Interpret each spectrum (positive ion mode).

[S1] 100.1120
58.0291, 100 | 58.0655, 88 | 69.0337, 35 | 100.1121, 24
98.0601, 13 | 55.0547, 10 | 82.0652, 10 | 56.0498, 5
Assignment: Tentatively Cyclohexylamine, NC1CCCCC1 (C6H13N, [M+H]+). The spectrum may be mixed. RT 5.8 min. Energy setting: 53.

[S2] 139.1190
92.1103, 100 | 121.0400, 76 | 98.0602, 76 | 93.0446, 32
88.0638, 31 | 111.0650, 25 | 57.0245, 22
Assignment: Unknown. The spectrum may be mixed. RT 6.0 min. Energy setting: 53.

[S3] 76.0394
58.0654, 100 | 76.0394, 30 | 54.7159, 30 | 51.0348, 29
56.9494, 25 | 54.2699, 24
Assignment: Tentative composition C2H6NO2+. Some main peaks are unassigned, so the spectrum may be mixed. RT 6.2 min. Energy setting: 53.

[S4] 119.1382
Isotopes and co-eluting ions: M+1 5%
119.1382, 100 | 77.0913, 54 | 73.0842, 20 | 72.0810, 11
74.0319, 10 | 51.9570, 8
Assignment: Losses from the precursor: C3H6 to 77.0913. RT 6.3 min. Energy setting: 53.

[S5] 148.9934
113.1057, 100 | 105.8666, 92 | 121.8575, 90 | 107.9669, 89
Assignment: Reads as inorganic or metal-containing ion. Confidence 0.65. RT 6.7 min. Energy setting: 53.

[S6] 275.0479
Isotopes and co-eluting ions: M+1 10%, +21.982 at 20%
275.0485, 100 = C13H11N2O3S+ precursor | 193.0760, 26 = C13H9N2+ | 194.0843, 22 = C13H10N2+• | 226.0746, 15 = C13H10N2O2+•
92.0012, 11 = C4N2O+• | 166.0649, 7 = C12H8N+ | 89.0384, 6 = C7H5+ | 154.0392, 5
179.0219, 5 | 82.9310, 5 | 50.9036, 4
Assignment: Tentatively Ensulizole, O=S(=O)(O)c1ccc2nc(-c3ccccc3)[nH]c2c1 (C13H10N2O3S, [M+H]+). Confidence 0.69. RT 6.8 min. Energy setting: 53.
Structure candidates for C13H10N2O3S [M+H]+, most likely first: 69% Ensulizole, O=S(=O)(O)c1ccc2nc(-c3ccccc3)[nH]c2c1; 31% none of these

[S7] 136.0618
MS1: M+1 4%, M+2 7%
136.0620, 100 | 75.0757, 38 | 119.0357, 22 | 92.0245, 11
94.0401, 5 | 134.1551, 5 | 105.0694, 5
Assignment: Composition C5H6N5+; not identified further. RT 6.9 min. Energy setting: 53.

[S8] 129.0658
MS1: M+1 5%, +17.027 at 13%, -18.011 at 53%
88.0758, 100 | 71.0130, 94 = C3H3O2+ | 88.0394, 68 = C3H6NO2+ | 70.0289, 22 = C3H4NO+
70.0652, 22 = C4H8N+ | 83.0605, 14 = C4H7N2+ | 88.1120, 11 | 84.0444, 10 = C4H6NO+
71.0494, 9 = C4H7O+ | 56.0497, 6 = C3H6N+ | 101.0919, 6
Assignment: Composition C5H9N2O2+; not identified further. Class: Carboxylic acids and derivatives. Confidence 1.00. RT 7.0 min. Energy setting: 53.

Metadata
Mass spectrometer: Thermo Q Exactive Orbitrap
Run details: run type: blank
Project: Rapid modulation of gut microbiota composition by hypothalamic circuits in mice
